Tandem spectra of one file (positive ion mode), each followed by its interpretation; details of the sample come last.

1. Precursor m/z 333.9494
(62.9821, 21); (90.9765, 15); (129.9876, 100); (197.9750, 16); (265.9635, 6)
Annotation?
Reads as inorganic or metal-containing ion. Confidence 0.80. Observed at 8.9 min.

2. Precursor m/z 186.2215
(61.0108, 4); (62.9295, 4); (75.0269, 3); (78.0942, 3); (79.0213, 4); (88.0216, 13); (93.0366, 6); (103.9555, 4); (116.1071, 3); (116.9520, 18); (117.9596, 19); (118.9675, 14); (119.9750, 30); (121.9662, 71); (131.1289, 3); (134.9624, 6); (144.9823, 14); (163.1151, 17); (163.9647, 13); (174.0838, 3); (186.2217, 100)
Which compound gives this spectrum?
Best ion formula, uncertain: C12H28N+. This spectrum alone may not be enough to confirm it. Some main peaks are unassigned, so the spectrum may be mixed. Observed at 9.0 min.

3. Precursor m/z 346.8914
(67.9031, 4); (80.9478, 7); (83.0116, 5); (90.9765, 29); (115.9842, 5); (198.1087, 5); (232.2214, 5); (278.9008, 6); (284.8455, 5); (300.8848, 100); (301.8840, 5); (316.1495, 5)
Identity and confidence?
Reads as inorganic or metal-containing ion. Confidence 0.80. Observed at 9.0 min.

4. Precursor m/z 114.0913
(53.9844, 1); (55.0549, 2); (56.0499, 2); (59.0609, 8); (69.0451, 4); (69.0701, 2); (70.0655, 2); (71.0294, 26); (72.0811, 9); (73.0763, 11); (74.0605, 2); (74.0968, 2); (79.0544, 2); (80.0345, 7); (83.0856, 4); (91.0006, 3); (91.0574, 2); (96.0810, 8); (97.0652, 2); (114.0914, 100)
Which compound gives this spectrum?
Best ion formula, uncertain: C6H12NO+. Observed at 9.0 min.

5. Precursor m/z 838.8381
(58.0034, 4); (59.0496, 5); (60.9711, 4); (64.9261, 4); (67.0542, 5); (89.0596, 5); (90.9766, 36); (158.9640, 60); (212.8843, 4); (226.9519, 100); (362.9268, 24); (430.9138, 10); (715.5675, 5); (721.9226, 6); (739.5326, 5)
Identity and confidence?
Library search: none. No formula scored well. By mass alone: 89.0596 C4H9O2+, 59.0496 C3H7O+. Observed at 9.1 min.

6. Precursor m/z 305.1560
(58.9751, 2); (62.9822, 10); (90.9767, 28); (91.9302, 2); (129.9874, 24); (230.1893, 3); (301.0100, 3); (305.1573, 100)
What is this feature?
Best ion formula, uncertain: C12H26NaO7+. Another ion of the same compound would help confirm this. Observed at 9.1 min.

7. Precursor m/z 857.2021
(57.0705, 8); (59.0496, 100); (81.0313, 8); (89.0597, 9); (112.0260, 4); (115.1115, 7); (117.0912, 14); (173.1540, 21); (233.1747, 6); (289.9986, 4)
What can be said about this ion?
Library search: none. No formula scored well. By mass alone: 89.0597 C4H9O2+, 59.0496 C3H7O+, 57.0705 C4H9+. Observed at 9.2 min.

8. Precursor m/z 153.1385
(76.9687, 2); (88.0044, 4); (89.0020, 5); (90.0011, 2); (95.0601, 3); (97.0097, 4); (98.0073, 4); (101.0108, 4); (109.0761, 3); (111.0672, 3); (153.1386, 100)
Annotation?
Composition C9H17N2+; not identified further. Another ion of the same compound would help confirm this. Observed at 9.2 min.

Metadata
Mass spectrometer: Q Exactive
Study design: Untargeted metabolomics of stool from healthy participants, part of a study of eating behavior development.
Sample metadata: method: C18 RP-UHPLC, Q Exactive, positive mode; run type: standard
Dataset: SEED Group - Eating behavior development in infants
